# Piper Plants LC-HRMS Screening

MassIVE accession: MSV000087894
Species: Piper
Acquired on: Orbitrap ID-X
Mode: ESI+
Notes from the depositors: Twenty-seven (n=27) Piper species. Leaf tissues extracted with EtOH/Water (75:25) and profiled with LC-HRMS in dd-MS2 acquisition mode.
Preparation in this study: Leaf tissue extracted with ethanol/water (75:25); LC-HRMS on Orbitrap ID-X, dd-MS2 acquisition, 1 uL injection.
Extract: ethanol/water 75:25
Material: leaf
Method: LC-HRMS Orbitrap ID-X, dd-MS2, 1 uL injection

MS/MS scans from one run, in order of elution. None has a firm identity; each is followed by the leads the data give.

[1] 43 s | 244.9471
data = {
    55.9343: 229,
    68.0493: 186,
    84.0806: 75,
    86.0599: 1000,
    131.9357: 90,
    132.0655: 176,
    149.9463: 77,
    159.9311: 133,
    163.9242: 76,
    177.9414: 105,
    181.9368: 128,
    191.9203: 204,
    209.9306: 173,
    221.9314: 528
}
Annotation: Likely inorganic or metal-containing ion. (p = 0.80)

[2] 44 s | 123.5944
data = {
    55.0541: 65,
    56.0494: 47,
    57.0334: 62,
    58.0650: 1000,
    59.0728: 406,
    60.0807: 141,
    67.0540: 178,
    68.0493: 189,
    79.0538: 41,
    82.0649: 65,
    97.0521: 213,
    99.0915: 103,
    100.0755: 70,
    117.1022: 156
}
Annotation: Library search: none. No confident formula.

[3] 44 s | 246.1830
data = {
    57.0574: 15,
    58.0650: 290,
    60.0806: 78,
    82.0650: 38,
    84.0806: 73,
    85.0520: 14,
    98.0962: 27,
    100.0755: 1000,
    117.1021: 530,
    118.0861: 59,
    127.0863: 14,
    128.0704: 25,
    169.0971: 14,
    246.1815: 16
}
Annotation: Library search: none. No confident formula. Small ions: 118.0861 C5H12NO2+, 117.1021 C5H13N2O+, 100.0755 C5H10NO+, 84.0806 C5H10N+, 60.0806 C3H10N+, 58.0650 C3H8N+.

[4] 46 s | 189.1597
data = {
    56.0494: 15,
    57.0446: (91, "C2H5N2+"),
    60.0806: (160, "C3H10N+"),
    67.0540: (50, "C5H7+"),
    70.0649: (756, "C4H8N+"),
    71.0489: 21,
    72.0806: 36,
    74.0710: 127,
    84.0805: (1000, "C5H10N+"),
    85.0646: 12,
    116.0705: (72, "C5H10NO2+ (loss of C4H11N)"),
    130.0861: (54, "C6H12NO2+ (loss of C3H9N)"),
    144.1130: 25,
    144.1385: 16
}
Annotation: The ion is C9H21N2O2+. A better scan would help confirm this. (p = 0.96)

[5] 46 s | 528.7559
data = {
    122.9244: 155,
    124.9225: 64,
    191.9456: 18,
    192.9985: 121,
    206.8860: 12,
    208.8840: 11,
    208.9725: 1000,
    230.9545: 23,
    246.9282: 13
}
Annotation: Likely inorganic or metal-containing ion. (p = 0.80)

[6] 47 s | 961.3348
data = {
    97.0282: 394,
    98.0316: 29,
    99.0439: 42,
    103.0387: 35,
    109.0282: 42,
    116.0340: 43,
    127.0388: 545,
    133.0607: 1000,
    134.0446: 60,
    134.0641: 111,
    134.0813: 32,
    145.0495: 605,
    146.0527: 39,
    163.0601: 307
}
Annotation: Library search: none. No confident formula. Small ions: 163.0601 C6H11O5+, 145.0495 C6H9O4+, 127.0388 C6H7O3+, 97.0282 C5H5O2+.

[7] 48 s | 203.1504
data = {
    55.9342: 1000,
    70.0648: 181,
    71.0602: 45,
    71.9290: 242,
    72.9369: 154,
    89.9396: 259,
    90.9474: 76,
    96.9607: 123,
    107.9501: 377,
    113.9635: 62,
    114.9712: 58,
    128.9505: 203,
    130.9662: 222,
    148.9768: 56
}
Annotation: Tentative composition C8H19N4O2+. The call may need more than this one scan. Some main peaks are unassigned, so the spectrum may be mixed.

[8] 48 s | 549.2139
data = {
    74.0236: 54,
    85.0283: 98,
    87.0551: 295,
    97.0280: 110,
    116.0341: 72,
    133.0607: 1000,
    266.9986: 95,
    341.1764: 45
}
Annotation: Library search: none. No confident formula. Small ions: 116.0341 C4H6NO3+, 97.0280 C5H5O2+, 87.0551 C3H7N2O+, 85.0283 C4H5O2+, 74.0236 C2H4NO2+.

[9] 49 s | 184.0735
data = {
    56.0493: 14,
    58.0650: 15,
    60.0806: (173, "C3H10N+ protonated trimethylamine"),
    71.0727: 31,
    86.0961: (234, "C5H12N+ (loss of H3PO4)"),
    98.9839: 38,
    104.1067: (1000, "C5H14NO+ choline"),
    110.0710: 12,
    124.9996: (113, "C2H6O4P+ (loss of C3H9N)")
}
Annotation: Phosphocholine, C[N+](C)(C)CCOP(=O)([O-])O; C5H15NO4P, [M]+. No standard was run. A better scan would help confirm this. (p = 0.90).
Candidates for C5H14NO4P [M]+, with the chance of each: Phosphocholine, C[N+](C)(C)CCOP(=O)([O-])O (0.90); none of these (0.10)

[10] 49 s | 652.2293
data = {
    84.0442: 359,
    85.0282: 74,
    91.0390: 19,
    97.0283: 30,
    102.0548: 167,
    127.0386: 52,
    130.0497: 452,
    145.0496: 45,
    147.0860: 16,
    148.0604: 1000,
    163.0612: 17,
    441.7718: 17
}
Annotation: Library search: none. No confident formula. Small ions: 148.0604 C5H10NO4+, 130.0497 C5H8NO3+, 127.0386 C6H7O3+, 102.0548 C4H8NO2+, 85.0282 C4H5O2+, 84.0442 C4H6NO+.

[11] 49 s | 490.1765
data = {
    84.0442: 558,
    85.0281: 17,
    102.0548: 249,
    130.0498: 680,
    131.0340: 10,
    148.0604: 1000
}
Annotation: Probably not a sample metabolite as such: magnesium adduct ion, MgC17H30N4O11+. (p = 0.56)

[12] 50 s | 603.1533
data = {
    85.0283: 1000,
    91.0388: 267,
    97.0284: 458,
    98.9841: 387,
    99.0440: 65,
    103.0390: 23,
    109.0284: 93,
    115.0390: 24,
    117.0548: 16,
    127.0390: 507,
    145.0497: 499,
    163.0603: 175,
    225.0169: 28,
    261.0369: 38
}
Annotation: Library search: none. Tentative formulas, best first: C23H32NaO17+, score 0.61; C18H36O20P+, score 0.33. The first would be C23H32O17 as [M+Na]+. Assuming C23H32NaO17+: peaks explained: 163.0603 C6H11O5+, 145.0497 C6H9O4+, 127.0390 C6H7O3+, 109.0284 C6H5O2+, 99.0440 C5H7O2+, 97.0284 C5H5O2+, 91.0388 C3H7O3+, 85.0283 C4H5O2+.

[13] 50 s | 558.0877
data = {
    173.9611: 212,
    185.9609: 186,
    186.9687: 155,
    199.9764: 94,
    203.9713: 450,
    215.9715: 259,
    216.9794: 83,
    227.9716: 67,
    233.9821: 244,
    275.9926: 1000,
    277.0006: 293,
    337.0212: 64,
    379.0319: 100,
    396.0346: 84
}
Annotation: Likely inorganic or metal-containing ion. (p = 0.80)

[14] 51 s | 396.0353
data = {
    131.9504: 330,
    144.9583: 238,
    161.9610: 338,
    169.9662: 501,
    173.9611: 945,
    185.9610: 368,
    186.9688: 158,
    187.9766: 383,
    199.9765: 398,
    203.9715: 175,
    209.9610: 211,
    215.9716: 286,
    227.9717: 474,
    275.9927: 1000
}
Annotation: Likely inorganic or metal-containing ion. (p = 0.80)

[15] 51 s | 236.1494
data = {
    55.9344: 27,
    57.0335: (523, "C3H5O+"),
    58.0651: (1000, "C3H8N+"),
    59.0729: 411,
    60.0807: (338, "C3H10N+ protonated trimethylamine"),
    73.0283: (50, "C3H5O2+"),
    75.0440: (187, "C3H7O2+"),
    85.0283: (77, "C4H5O2+"),
    87.0439: (179, "C4H7O2+"),
    132.9581: 26,
    133.9660: 26,
    144.1019: 38,
    151.9766: 29,
    236.1494: (238, "precursor")
}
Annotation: Likely C[N+](C)(C)C(CCOCC(O)CO)C(=O)[O-] (C10H21NO5, [M+H]+). (p = 0.75).
Candidates for C10H21NO5 [M+H]+, with the chance of each: C[N+](C)(C)C(CCOCC(O)CO)C(=O)[O-] (0.75); none of these (0.25)

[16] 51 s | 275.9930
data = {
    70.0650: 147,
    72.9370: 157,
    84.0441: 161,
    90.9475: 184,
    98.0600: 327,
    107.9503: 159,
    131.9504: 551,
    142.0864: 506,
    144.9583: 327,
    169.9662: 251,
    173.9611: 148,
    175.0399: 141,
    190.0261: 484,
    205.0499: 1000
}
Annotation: Probably not a sample metabolite as such: iron adduct ion, FeC9H11NO4Na+. (p = 0.81)

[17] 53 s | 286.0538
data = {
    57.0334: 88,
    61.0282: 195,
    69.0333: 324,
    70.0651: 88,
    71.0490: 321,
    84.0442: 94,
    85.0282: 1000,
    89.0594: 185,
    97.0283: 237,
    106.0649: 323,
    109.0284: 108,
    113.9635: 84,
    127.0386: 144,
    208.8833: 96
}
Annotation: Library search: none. Tentative formulas, best first: C15H12NO3S+, score 0.29; C9H13NNaO8+, score 0.20. Small ions: 127.0386 C6H7O3+, 109.0284 C6H5O2+, 106.0649 C7H8N+, 97.0283 C5H5O2+, 89.0594 C4H9O2+, 85.0282 C4H5O2+, 84.0442 C4H6NO+, 71.0490 C4H7O+, 70.0651 C4H8N+, 69.0333 C4H5O+, 61.0282 C2H5O2+, 57.0334 C3H5O+.

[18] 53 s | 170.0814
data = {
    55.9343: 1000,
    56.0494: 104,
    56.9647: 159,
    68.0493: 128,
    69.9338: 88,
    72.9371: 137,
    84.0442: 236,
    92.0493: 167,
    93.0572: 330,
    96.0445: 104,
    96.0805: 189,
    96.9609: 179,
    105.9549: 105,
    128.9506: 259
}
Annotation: The ion is C8H12NO3+. Some main peaks are unassigned, so the spectrum may be mixed.

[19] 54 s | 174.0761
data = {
    55.0545: (917, "C4H7+"),
    56.0497: (114, "C3H6N+"),
    60.0446: (88, "C2H6NO+"),
    70.0654: (45, "C4H8N+"),
    82.0291: 22,
    82.0654: (1000, "C5H8N+ (loss of C2H4O4)"),
    86.0240: (64, "C3H4NO2+ (loss of C4H8O2)"),
    100.0398: 33,
    100.0761: (57, "C5H10NO+ (loss of C2H2O3)"),
    110.0242: 26,
    110.0970: 23,
    128.0351: 24,
    128.0713: (602, "C6H10NO2+ (loss of CH2O2)"),
    128.1076: 22
}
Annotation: Likely formula C7H11NO4 ([M+H]+, ion C7H12NO4+). (p = 0.86)

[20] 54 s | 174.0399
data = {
    55.0541: (943, "C4H7+"),
    56.0493: (125, "C3H6N+"),
    60.0442: (118, "C2H6NO+"),
    70.0649: 74,
    82.0285: 30,
    82.0649: 1000,
    84.0442: 25,
    86.0234: (77, "C3H4NO2+ (loss of C3H4O3)"),
    100.0391: (47, "C4H6NO2+ (loss of C2H2O3)"),
    100.0754: 55,
    110.0234: 40,
    110.0963: 37,
    128.0704: 623,
    128.1068: 34
}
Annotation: Tentative composition C6H8NO5+. (p = 0.81).
Candidates for C6H9NO6 [M+H-H2O]+, with the chance of each: 2-amino-3-(2-carboxyacetyl)oxypropanoic acid, NC(COC(=O)CC(=O)O)C(=O)O (0.15); O=C(O)CC(=O)NC(CO)C(=O)O (in silico) (0.07); none of these (0.78)

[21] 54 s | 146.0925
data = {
    56.0493: (125, "C3H6N+ (loss of C2H6N2O2)"),
    58.0286: (97, "C2H4NO+ (loss of C3H8N2O)"),
    58.0649: (135, "C3H8N+ (loss of C2H4N2O2)"),
    60.0442: (469, "C2H6NO+ (loss of C3H6N2O)"),
    60.0554: 175,
    69.0332: (121, "C4H5O+ (loss of CH7N3O)"),
    82.0649: 621,
    86.0234: (151, "C3H4NO2+ (loss of C2H8N2)"),
    86.0598: (570, "C4H8NO+ (loss of CH4N2O)"),
    86.0962: 1000,
    87.0438: (488, "C4H7O2+ (loss of CH5N3)"),
    91.0539: 98,
    98.0961: 112,
    100.0755: 494
}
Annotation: The ion is C5H12N3O2+. (p = 1.00)

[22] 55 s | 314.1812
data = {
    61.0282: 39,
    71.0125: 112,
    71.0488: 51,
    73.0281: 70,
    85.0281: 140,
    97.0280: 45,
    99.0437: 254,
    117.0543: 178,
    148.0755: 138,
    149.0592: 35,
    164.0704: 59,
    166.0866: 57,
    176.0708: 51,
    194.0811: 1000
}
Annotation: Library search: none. Tentative formulas, best first: C12H28NO8+, score 0.15. Small ions: 99.0437 C5H7O2+, 85.0281 C4H5O2+, 73.0281 C3H5O2+, 71.0488 C4H7O+, 71.0125 C3H3O2+.

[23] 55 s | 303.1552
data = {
    70.0649: (89, "C4H8N+"),
    71.0489: (1000, "C4H7O+"),
    98.0598: (739, "C5H8NO+"),
    99.0438: (362, "C5H7O2+"),
    116.0704: (528, "C5H10NO2+"),
    138.0552: (100, "C7H8NO2+"),
    140.0706: (452, "C7H10NO2+"),
    142.0867: (72, "C7H12NO2+"),
    152.0706: (91, "C8H10NO2+"),
    164.0706: (214, "C9H10NO2+"),
    176.0710: (171, "C10H10NO2+"),
    186.9245: 68,
    188.0920: (226, "C8H14NO4+"),
    218.0815: (89, "C12H12NO3+ (loss of CH11NO3)")
}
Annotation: [M+H]+ of C13H22N2O6; best candidate, uncertain: Mycosporine glutaminol, COC1=C(NC(CO)CCC(N)=O)CC(O)(CO)CC1=O. (p = 0.60).
Candidates for C13H22N2O6 [M+H]+, with the chance of each: Mycosporine glutaminol, COC1=C(NC(CO)CCC(N)=O)CC(O)(CO)CC1=O (0.60); Mycosporine-ornithine, COC1=C(NCCCC(N)C(=O)O)CC(O)(CO)CC1=O (0.07); none of these (0.33)

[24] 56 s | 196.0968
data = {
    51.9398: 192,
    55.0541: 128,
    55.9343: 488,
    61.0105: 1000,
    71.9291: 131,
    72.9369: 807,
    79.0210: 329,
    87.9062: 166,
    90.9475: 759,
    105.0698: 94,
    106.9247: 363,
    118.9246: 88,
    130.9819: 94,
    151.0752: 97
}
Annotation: Tentative composition C10H14NO3+. Some main peaks are unassigned, so the spectrum may be mixed.

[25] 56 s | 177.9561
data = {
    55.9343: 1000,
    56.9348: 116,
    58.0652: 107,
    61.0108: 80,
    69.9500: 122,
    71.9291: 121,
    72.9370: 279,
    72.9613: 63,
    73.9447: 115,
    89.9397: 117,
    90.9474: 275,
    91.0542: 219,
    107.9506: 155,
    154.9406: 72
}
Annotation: Likely inorganic or metal-containing ion. (p = 0.80)

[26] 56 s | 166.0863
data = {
    67.0541: 21,
    91.0541: (276, "C7H7+ (loss of C2H5NO2)"),
    93.0698: (88, "C7H9+ (loss of C2H3NO2)"),
    95.0490: (123, "C6H7O+ (loss of C3H5NO)"),
    103.0541: (217, "C8H7+ (loss of CH5NO2)"),
    119.0492: (83, "C8H7O+ (loss of CH5NO)"),
    120.0808: (105, "C8H10N+ (loss of CH2O2)"),
    121.0648: (1000, "C8H9O+ (loss of CH3NO)"),
    123.0440: (200, "C7H7O2+ (loss of C2H5N)"),
    131.0493: (140, "C9H7O+ (loss of H2O + NH3)"),
    137.0598: (770, "C8H9O2+ (loss of CH3N)"),
    148.0760: 34,
    149.0598: (229, "C9H9O2+ (loss of NH3)"),
    166.0866: (120, "precursor")
}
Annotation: [M+H]+ of C9H11NO2; best candidate, uncertain: Norsalsolinol, Oc1cc2c(cc1O)CNCC2. (p = 0.61).
Candidates for C9H11NO2 [M+H]+, with the chance of each: Norsalsolinol, Oc1cc2c(cc1O)CNCC2 (0.61); 5-methyl-2,3-dihydro-1H-isoindole-4,6-diol, Cc1c(O)cc2c(c1O)CNC2 (0.07); 3-(azetidin-3-yl)benzene-1,2-diol, Oc1cccc(C2CNC2)c1O (0.07); 1,2,3,4-tetrahydroisoquinoline-7,8-diol, Oc1ccc2c(c1O)CNCC2 (0.04); none of these (0.21)

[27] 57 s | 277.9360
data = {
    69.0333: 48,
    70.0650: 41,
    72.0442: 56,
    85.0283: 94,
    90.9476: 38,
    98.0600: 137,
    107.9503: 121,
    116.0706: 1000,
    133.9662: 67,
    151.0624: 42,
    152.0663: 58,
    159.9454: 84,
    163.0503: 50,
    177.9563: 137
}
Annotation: Likely inorganic or metal-containing ion. (p = 0.80)

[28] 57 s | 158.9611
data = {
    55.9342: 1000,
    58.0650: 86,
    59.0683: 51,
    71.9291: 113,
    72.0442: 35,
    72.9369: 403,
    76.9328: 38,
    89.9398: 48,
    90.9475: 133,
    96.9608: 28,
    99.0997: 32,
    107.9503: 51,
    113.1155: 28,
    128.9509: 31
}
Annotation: Likely inorganic or metal-containing ion. (p = 0.80)

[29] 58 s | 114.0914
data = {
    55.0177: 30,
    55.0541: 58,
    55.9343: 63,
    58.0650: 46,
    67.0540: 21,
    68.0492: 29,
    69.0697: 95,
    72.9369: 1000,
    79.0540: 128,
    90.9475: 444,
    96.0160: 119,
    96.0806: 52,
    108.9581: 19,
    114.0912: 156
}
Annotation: The ion is C6H12NO+. Some main peaks are unassigned, so the spectrum may be mixed.
